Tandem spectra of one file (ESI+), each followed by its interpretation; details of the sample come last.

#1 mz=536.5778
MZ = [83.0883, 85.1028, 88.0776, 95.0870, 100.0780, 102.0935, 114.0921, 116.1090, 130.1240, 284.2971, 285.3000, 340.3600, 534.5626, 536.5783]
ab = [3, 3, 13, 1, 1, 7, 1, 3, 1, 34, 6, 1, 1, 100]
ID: [M+H]+ of C36H73NO; a weak lead is N-octadecyloctadecanamide, CCCCCCCCCCCCCCCCCCNC(=O)CCCCCCCCCCCCCCCCC or something close to it. A better scan would help confirm this. Retention time: 469 s.
Peak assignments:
- 536.5783: precursor
- 340.3600: C22H46NO+
- 284.2971: C18H38NO+
Structure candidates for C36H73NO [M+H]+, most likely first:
- N-octadecyloctadecanamide, CCCCCCCCCCCCCCCCCCNC(=O)CCCCCCCCCCCCCCCCC 62%
- 16-methyl-N-(16-methylheptadecyl)heptadecanamide, CC(C)CCCCCCCCCCCCCCCNC(=O)CCCCCCCCCCCCCCC(C)C 3%
- not listed 35%

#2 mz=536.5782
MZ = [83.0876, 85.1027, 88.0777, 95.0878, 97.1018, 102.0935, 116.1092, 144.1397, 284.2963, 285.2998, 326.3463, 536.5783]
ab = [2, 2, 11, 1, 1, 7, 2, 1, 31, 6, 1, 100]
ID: [M+H]+ of C36H73NO; a weak lead is N-octadecyloctadecanamide, CCCCCCCCCCCCCCCCCCNC(=O)CCCCCCCCCCCCCCCCC or something close to it. A better scan would help confirm this. Retention time: 470 s.
Peak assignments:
- 536.5783: precursor
- 284.2963: C18H38NO+
Structure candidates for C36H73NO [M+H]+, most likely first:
- N-octadecyloctadecanamide, CCCCCCCCCCCCCCCCCCNC(=O)CCCCCCCCCCCCCCCCC 62%
- 16-methyl-N-(16-methylheptadecyl)heptadecanamide, CC(C)CCCCCCCCCCCCCCCNC(=O)CCCCCCCCCCCCCCC(C)C 3%
- not listed 35%

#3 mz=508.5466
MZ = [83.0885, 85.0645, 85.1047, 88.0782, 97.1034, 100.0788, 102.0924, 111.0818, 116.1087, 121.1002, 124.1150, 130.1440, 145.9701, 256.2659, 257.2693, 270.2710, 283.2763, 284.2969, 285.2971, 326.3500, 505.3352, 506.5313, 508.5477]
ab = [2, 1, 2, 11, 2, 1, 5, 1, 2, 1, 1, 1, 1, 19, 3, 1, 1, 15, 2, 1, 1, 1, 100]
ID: [M+H]+ of C34H69NO; a weak lead is N-octadecylhexadecanamide, CCCCCCCCCCCCCCCCCCNC(=O)CCCCCCCCCCCCCCC or something close to it. Retention time: 471 s.
Peak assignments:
- 508.5477: precursor
- 284.2969: C18H38NO+
- 256.2659: C16H34NO+
- 102.0924: C5H12NO+
Structure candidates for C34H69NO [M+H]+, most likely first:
- N-octadecylhexadecanamide, CCCCCCCCCCCCCCCCCCNC(=O)CCCCCCCCCCCCCCC 50%
- N-hexadecyloctadecanamide, CCCCCCCCCCCCCCCCCC(=O)NCCCCCCCCCCCCCCCC 10%
- not listed 40%

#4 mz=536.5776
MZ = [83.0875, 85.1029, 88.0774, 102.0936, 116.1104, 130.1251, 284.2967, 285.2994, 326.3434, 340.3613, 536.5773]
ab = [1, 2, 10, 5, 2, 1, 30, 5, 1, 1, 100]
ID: [M+H]+ of C36H73NO; a weak lead is N-octadecyloctadecanamide, CCCCCCCCCCCCCCCCCCNC(=O)CCCCCCCCCCCCCCCCC or something close to it. A better scan would help confirm this. Retention time: 471 s.
Peak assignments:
- 284.2967: C18H38NO+
Structure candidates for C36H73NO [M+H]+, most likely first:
- N-octadecyloctadecanamide, CCCCCCCCCCCCCCCCCCNC(=O)CCCCCCCCCCCCCCCCC 62%
- 16-methyl-N-(16-methylheptadecyl)heptadecanamide, CC(C)CCCCCCCCCCCCCCCNC(=O)CCCCCCCCCCCCCCC(C)C 3%
- not listed 35%

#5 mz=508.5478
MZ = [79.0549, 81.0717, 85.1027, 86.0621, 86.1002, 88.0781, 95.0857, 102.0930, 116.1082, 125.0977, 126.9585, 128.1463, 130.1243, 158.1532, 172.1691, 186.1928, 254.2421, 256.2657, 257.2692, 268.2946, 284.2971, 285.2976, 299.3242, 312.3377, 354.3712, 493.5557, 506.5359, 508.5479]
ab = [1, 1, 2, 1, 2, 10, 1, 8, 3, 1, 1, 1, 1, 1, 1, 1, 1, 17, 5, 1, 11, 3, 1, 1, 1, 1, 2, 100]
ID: Ion formula probably C34H70NO+. A better scan would help confirm this. Retention time: 473 s.
Peak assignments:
- 508.5479: precursor
- 354.3712: C23H48NO+
- 284.2971: C18H38NO+
- 256.2657: C16H34NO+
- 172.1691: C10H22NO+
- 116.1082: C6H14NO+
- 85.1027: C6H13+
- 79.0549: C6H7+
Structure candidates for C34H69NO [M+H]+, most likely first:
- N-octadecylhexadecanamide, CCCCCCCCCCCCCCCCCCNC(=O)CCCCCCCCCCCCCCC 24%
- N-hexadecyloctadecanamide, CCCCCCCCCCCCCCCCCC(=O)NCCCCCCCCCCCCCCCC 8%
- not listed 68%

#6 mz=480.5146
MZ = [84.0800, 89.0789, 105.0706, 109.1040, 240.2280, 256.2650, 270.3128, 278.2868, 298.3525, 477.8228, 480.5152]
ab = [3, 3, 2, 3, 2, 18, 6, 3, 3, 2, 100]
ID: Ion formula probably C32H66NO+. Retention time: 476 s.

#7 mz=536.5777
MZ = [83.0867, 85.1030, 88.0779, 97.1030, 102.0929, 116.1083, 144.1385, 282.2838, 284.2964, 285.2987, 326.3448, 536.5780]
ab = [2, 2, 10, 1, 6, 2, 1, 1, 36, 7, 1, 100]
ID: Ion formula probably C36H74NO+. A better scan would help confirm this. Retention time: 477 s.
Peak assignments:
- 536.5780: precursor
- 284.2964: C18H38NO+
- 116.1083: C6H14NO+
- 83.0867: C6H11+
Structure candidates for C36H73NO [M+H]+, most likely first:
- N-octadecyloctadecan-1-imine oxide, CCCCCCCCCCCCCCCCCC=[N+]([O-])CCCCCCCCCCCCCCCCCC 10%
- N-octadecyloctadecanamide, CCCCCCCCCCCCCCCCCCNC(=O)CCCCCCCCCCCCCCCCC 7%
- 16-methyl-N-(16-methylheptadecyl)heptadecanamide, CC(C)CCCCCCCCCCCCCCCNC(=O)CCCCCCCCCCCCCCC(C)C 3%
- not listed 80%

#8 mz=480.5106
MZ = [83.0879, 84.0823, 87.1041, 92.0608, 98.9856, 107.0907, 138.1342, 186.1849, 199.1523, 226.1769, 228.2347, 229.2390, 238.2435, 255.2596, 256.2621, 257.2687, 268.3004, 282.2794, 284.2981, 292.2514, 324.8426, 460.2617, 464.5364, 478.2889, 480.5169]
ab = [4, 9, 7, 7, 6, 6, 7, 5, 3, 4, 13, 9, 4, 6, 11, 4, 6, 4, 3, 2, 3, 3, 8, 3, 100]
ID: Ion formula probably C32H66NO+. A better scan would help confirm this. Retention time: 478 s.

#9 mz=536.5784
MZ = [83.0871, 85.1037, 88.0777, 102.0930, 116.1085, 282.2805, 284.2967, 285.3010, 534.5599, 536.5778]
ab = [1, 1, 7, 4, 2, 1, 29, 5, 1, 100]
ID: [M+H]+ of C36H73NO; a weak lead is N-octadecyloctadecanamide, CCCCCCCCCCCCCCCCCCNC(=O)CCCCCCCCCCCCCCCCC or something close to it. Retention time: 478 s.
Peak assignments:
- 536.5778: precursor
- 284.2967: C18H38NO+
- 116.1085: C6H14NO+
Structure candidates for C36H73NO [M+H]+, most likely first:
- N-octadecyloctadecanamide, CCCCCCCCCCCCCCCCCCNC(=O)CCCCCCCCCCCCCCCCC 52%
- CCCCCCCCCCCCCCCCCCNC(=O)CCCCCCCCCCCCCCC(C)C (in silico) 3%
- not listed 45%

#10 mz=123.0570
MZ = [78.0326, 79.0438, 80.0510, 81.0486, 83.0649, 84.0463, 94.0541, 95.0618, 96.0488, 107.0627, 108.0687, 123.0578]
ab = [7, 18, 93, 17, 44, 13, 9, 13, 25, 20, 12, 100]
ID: Precursor loses CO to 95.0618, HNCO to 80.0510. Fragments with one fitting formula: 95.0618 C5H7N2+, 80.0510 C5H6N+. Retention time: 479 s.

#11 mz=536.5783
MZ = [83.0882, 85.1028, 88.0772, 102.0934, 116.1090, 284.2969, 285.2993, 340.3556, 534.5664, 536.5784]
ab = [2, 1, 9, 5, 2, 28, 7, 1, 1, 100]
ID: Ion formula probably C36H74NO+. A better scan would help confirm this. Retention time: 479 s.
Peak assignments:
- 536.5784: precursor
- 284.2969: C18H38NO+
Structure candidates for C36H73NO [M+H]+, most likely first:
- N-octadecyloctadecan-1-imine oxide, CCCCCCCCCCCCCCCCCC=[N+]([O-])CCCCCCCCCCCCCCCCCC 10%
- N-octadecyloctadecanamide, CCCCCCCCCCCCCCCCCCNC(=O)CCCCCCCCCCCCCCCCC 7%
- 16-methyl-N-(16-methylheptadecyl)heptadecanamide, CC(C)CCCCCCCCCCCCCCCNC(=O)CCCCCCCCCCCCCCC(C)C 3%
- not listed 80%

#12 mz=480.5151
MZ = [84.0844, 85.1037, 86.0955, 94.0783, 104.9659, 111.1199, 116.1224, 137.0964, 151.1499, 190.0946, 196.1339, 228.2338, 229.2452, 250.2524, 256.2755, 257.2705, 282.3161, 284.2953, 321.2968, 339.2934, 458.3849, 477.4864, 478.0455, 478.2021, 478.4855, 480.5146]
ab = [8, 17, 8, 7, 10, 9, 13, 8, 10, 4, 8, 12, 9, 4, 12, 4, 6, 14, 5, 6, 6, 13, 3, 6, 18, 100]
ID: Ion formula probably C32H66NO+. A better scan would help confirm this. Retention time: 481 s.

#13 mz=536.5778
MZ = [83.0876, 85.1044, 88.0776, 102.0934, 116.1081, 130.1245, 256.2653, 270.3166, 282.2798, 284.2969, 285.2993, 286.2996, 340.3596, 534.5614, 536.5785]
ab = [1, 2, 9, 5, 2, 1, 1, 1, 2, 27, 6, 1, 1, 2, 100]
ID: Ion formula probably C36H74NO+. A better scan would help confirm this. Retention time: 484 s.
Peak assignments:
- 536.5785: precursor
- 340.3596: C22H46NO+
- 284.2969: C18H38NO+
- 282.2798: C18H36NO+
- 116.1081: C6H14NO+
Structure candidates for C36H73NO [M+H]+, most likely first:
- N-octadecyloctadecanamide, CCCCCCCCCCCCCCCCCCNC(=O)CCCCCCCCCCCCCCCCC 27%
- 16-methyl-N-(16-methylheptadecyl)heptadecanamide, CC(C)CCCCCCCCCCCCCCCNC(=O)CCCCCCCCCCCCCCC(C)C 3%
- not listed 70%

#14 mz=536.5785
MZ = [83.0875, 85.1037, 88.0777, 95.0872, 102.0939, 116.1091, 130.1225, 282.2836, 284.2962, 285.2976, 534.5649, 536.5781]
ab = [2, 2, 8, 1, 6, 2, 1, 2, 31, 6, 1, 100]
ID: Ion formula probably C36H74NO+. A better scan would help confirm this. Retention time: 485 s.
Peak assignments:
- 536.5781: precursor
- 284.2962: C18H38NO+
- 130.1225: C7H16NO+
Structure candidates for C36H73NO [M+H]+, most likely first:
- N-octadecyloctadecanamide, CCCCCCCCCCCCCCCCCCNC(=O)CCCCCCCCCCCCCCCCC 27%
- 16-methyl-N-(16-methylheptadecyl)heptadecanamide, CC(C)CCCCCCCCCCCCCCCNC(=O)CCCCCCCCCCCCCCC(C)C 3%
- not listed 70%

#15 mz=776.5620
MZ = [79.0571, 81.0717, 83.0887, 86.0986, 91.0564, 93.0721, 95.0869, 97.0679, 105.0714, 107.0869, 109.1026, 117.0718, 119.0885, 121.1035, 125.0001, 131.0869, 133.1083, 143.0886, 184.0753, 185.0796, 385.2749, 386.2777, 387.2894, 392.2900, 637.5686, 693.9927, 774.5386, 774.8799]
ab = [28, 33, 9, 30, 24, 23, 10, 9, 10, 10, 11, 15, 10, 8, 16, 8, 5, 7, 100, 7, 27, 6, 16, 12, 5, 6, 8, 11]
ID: The ion is C45H79NO7P+. A better scan would help confirm this. Retention time: 487 s.
Peak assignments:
- 392.2900: C20H43NO4P+
- 387.2894: C25H39O3+
- 184.0753: C12H10NO+
- 131.0869: C10H11+
- 109.1026: C8H13+
- 107.0869: C8H11+
- 105.0714: C8H9+
- 95.0869: C7H11+

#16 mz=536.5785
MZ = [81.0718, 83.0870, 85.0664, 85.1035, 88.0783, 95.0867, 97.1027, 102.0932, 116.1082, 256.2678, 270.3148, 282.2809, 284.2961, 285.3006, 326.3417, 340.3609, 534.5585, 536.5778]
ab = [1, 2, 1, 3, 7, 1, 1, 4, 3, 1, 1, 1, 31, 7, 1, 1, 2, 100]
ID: [M+H]+ of C36H73NO; a weak lead is N-octadecyloctadecanamide, CCCCCCCCCCCCCCCCCCNC(=O)CCCCCCCCCCCCCCCCC or something close to it. Retention time: 487 s.
Peak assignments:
- 536.5778: precursor
- 284.2961: C18H38NO+
- 282.2809: C18H36NO+
- 270.3148: C18H40N+
- 116.1082: C6H14NO+
- 83.0870: C6H11+
Structure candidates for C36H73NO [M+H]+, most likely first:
- N-octadecyloctadecanamide, CCCCCCCCCCCCCCCCCCNC(=O)CCCCCCCCCCCCCCCCC 51%
- CCCCCCCCCCCCCCCCCCNC(=O)CCCCCCCCCCCCCCC(C)C (in silico) 3%
- not listed 46%

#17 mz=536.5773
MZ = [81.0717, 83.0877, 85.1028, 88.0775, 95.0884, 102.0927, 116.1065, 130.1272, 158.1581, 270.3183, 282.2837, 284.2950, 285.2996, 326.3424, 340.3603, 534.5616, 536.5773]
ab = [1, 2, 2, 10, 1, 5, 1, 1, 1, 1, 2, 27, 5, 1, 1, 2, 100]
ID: Ion formula probably C36H74NO+. A better scan would help confirm this. Retention time: 489 s.
Peak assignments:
- 536.5773: precursor
- 284.2950: C18H38NO+
- 116.1065: C6H14NO+
- 102.0927: C5H12NO+
Structure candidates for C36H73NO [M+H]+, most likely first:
- N-octadecyloctadecanamide, CCCCCCCCCCCCCCCCCCNC(=O)CCCCCCCCCCCCCCCCC 27%
- 16-methyl-N-(16-methylheptadecyl)heptadecanamide, CC(C)CCCCCCCCCCCCCCCNC(=O)CCCCCCCCCCCCCCC(C)C 3%
- not listed 70%

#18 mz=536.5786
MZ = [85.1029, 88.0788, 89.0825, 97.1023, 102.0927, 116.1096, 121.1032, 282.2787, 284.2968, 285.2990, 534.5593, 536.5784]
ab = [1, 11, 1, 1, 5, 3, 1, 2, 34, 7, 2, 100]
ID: [M+H]+ of C36H73NO; a weak lead is N-octadecyloctadecanamide, CCCCCCCCCCCCCCCCCCNC(=O)CCCCCCCCCCCCCCCCC or something close to it. Retention time: 491 s.
Peak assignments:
- 536.5784: precursor
- 284.2968: C18H38NO+
- 282.2787: C18H36NO+
- 102.0927: C5H12NO+
Structure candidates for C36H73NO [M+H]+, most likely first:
- N-octadecyloctadecanamide, CCCCCCCCCCCCCCCCCCNC(=O)CCCCCCCCCCCCCCCCC 51%
- CCCCCCCCCCCCCCCCCCNC(=O)CCCCCCCCCCCCCCC(C)C (in silico) 3%
- not listed 46%

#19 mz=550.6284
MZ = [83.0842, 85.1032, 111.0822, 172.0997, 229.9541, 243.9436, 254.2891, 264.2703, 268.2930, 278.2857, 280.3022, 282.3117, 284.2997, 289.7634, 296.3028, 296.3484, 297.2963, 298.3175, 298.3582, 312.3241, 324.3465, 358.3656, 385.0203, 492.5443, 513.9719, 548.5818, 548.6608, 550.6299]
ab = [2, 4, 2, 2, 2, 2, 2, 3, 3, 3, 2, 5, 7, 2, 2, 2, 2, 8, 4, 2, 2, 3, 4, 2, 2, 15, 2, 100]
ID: Ion formula probably C38H80N+. Retention time: 494 s.

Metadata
Sample origin: Mus musculus
MS platform: maXis
Preparation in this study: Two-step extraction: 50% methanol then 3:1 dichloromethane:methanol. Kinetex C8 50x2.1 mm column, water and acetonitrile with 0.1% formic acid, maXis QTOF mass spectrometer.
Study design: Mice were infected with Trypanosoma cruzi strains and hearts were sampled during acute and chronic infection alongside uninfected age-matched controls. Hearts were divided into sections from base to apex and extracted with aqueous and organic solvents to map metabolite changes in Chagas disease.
Sample metadata: material: heart tissue; health: chronic Trypanosoma cruzi infection (Chagas disease)
Dataset: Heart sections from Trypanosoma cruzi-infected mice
